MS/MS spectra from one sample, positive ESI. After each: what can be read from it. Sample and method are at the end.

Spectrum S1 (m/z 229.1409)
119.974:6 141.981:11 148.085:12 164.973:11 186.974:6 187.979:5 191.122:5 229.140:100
Ion formula probably C12H21O4+. A better scan would help confirm this. RT = 754 s

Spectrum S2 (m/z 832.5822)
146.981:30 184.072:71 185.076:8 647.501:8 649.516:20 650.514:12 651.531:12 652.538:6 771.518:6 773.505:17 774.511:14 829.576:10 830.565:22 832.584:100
Precursor loses C3H9N to 773.505. Main product ions: 773.505 C45H74O8P+, 184.072 C5H15NO4P+. Tentatively the lipid PC 40:7 (C48H82NO8P, [M+H]+). RT = 740 s

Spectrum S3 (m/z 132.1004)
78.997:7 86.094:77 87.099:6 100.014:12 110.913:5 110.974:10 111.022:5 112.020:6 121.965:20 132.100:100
Precursor loses CH2O2 to 86.094. [M+H]+ of C6H13NO2; a weak lead is Leucine, CC(C)CC(N)C(=O)O or something close to it. Class: Carboxylic acids and derivatives. A better scan would help confirm this. RT = 774 s.
Possible structures for C6H13NO2 [M+H]+ (probability): Leucine, CC(C)CC(N)C(=O)O, p=0.57; Isoleucine, CCC(C)C(N)C(=O)O, p=0.05; not listed, p=0.38

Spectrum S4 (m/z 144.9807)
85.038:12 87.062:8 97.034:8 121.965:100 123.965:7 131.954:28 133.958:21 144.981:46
Reads as inorganic or metal-containing ion. A better scan would help confirm this. RT = 759 s

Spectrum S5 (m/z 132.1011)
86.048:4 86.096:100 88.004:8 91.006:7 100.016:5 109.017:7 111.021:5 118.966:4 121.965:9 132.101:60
Precursor loses CH2O2 to 86.096. [M+H]+ of C6H13NO2; a weak lead is Leucine, CC(C)CC(N)C(=O)O or something close to it. Class: Carboxylic acids and derivatives. A better scan would help confirm this. RT = 741 s.
Possible structures for C6H13NO2 [M+H]+ (probability): Leucine, CC(C)CC(N)C(=O)O, p=0.55; Isoleucine, CCC(C)C(N)C(=O)O, p=0.10; not listed, p=0.35

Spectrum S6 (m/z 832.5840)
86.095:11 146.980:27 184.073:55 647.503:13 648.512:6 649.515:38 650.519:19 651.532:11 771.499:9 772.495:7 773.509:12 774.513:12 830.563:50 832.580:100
Precursor loses C3H9N to 773.509. Fragment formulas: 773.509 C45H74O8P+, 647.503 C43H67O4+. C48H83NO8P+; most likely C48H82NO8P as [M+H]+. No structure assigned. Class: Glycerophospholipids. RT = 731 s

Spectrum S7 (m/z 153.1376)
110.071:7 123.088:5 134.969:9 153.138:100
Ion formula probably C9H17N2+. RT = 755 s

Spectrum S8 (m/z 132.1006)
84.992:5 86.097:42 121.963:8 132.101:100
Ion formula C6H14NO2+; adduct and structure open. A better scan would help confirm this. RT = 738 s

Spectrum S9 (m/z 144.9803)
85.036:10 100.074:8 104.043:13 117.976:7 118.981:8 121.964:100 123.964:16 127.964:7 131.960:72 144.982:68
Reads as inorganic or metal-containing ion. RT = 766 s

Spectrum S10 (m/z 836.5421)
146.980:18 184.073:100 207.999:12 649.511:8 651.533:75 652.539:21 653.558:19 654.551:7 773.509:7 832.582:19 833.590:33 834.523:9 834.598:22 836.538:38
C46H79NO10P+; most likely C46H78NO10P as [M+H]+. No structure assigned. RT = 763 s

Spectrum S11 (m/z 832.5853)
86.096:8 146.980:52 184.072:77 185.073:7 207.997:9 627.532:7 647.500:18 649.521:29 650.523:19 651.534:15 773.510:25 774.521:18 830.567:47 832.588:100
Precursor loses C3H9N to 773.510. Fragments with one fitting formula: 86.096 C5H12N+. No formula scored well. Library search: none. RT = 728 s

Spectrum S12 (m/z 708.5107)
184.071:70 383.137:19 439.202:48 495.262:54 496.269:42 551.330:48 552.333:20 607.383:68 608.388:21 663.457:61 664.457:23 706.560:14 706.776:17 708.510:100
Ion formula probably C37H75NO9P+. A better scan would help confirm this. RT = 740 s

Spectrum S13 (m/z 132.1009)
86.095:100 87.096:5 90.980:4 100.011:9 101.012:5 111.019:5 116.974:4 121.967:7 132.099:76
Precursor loses CH2O2 to 86.095. [M+H]+ of C6H13NO2; a weak lead is Leucine, CC(C)CC(N)C(=O)O or something close to it. Class: Carboxylic acids and derivatives. A better scan would help confirm this. RT = 740 s.
Possible structures for C6H13NO2 [M+H]+ (probability): Leucine, CC(C)CC(N)C(=O)O, p=0.59; Isoleucine, CCC(C)C(N)C(=O)O, p=0.05; not listed, p=0.36

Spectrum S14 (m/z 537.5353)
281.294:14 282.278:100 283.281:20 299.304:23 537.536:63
Assigned ions: 299.304 C18H39N2O+, 282.278 C18H36NO+. [M+H]+ of C34H68N2O2; a weak lead is N-[2-(hexadecanoylamino)ethyl]hexadecanamide, CCCCCCCCCCCCCCCC(=O)NCCNC(=O)CCCCCCCCCCCCCCC or something close to it. Class: Fatty Acyls. RT = 752 s.
Possible structures for C34H68N2O2 [M+H]+ (probability): N-[2-(hexadecanoylamino)ethyl]hexadecanamide, CCCCCCCCCCCCCCCC(=O)NCCNC(=O)CCCCCCCCCCCCCCC, p=0.68; not listed, p=0.32

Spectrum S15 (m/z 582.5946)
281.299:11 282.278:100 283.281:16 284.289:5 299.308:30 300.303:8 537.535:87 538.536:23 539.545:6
Precursor loses C2H7N to 537.535. Main product ions: 539.545 C34H71N2O2+, 537.535 C34H69N2O2+, 282.278 C18H36NO+. [M+NH4]+ of C36H72N2O2; a weak lead is N-[2-(hexadecanoylamino)ethyl]octadecanamide, CCCCCCCCCCCCCCCCCC(=O)NCCNC(=O)CCCCCCCCCCCCCCC or something close to it. RT = 754 s.
Possible structures for C36H72N2O2 [M+NH4]+ (probability): N-[2-(hexadecanoylamino)ethyl]octadecanamide, CCCCCCCCCCCCCCCCCC(=O)NCCNC(=O)CCCCCCCCCCCCCCC, p=0.69; not listed, p=0.31

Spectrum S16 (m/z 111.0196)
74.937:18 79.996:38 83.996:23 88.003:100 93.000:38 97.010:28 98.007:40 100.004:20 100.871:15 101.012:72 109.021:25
Ion formula C2H8O3P+; adduct and structure open. A better scan would help confirm this. Some main peaks are unassigned, so the spectrum may be mixed. RT = 741 s

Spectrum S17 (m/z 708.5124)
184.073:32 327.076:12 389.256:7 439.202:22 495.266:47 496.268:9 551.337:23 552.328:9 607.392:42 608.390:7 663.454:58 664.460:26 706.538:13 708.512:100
Precursor loses C2H7N to 663.454. Ion formula probably C37H75NO9P+. A better scan would help confirm this. RT = 741 s

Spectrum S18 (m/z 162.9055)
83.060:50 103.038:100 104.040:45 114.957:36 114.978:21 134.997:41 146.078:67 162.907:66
No formula scored well. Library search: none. RT = 730 s

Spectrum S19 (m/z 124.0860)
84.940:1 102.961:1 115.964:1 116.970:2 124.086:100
Ion formula probably C6H10N3+. RT = 750 s

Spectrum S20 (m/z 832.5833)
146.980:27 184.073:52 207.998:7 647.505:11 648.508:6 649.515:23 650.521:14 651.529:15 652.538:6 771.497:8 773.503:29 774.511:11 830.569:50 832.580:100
Precursor loses C3H9N to 773.503. C48H83NO8P+; most likely C48H82NO8P as [M+H]+. No structure assigned. Class: Glycerophospholipids. RT = 729 s

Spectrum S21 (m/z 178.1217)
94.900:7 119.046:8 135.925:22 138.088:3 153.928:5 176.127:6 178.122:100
Ion formula C11H16NO+; adduct and structure open. A better scan would help confirm this. RT = 734 s

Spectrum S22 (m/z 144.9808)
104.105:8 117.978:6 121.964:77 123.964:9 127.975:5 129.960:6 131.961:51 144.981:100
Reads as inorganic or metal-containing ion. RT = 757 s

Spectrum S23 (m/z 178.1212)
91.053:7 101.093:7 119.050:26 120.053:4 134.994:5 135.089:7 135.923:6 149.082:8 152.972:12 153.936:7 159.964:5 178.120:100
Ion formula probably C11H16NO+. RT = 733 s

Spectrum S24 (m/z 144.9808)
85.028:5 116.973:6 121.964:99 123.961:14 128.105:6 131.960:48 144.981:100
Reads as inorganic or metal-containing ion. RT = 763 s

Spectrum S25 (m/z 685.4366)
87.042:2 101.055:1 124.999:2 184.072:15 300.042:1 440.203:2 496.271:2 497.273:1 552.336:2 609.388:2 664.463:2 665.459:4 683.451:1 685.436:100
Fragments with one fitting formula: 87.042 C4H7O2+. No formula scored well. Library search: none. RT = 743 s

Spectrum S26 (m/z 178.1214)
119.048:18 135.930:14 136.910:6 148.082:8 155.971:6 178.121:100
Precursor loses C3H9N to 119.048. Ion formula probably C11H16NO+. RT = 729 s

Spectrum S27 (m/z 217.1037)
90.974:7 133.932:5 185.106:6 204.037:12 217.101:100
Reads as inorganic or metal-containing ion. A better scan would help confirm this. RT = 753 s

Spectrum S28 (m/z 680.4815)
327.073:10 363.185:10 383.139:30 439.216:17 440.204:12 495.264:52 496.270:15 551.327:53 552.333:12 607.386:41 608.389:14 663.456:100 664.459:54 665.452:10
Precursor loses NH3 to 663.456. Main product ions: 551.327 C34H48O4P+, 495.264 C30H40O4P+. Ion formula probably C42H67NO4P+. Class: Organic phosphoric acids and derivatives. RT = 746 s

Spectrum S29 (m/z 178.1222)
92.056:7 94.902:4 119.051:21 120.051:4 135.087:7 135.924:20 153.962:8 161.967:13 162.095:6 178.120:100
Ion formula C11H16NO+; adduct and structure open. A better scan would help confirm this. RT = 728 s

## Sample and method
Species: Mus musculus
MS platform: maXis
Health: autism spectrum disorder model
Study: CalTech murine model autism study 1st set
Accession: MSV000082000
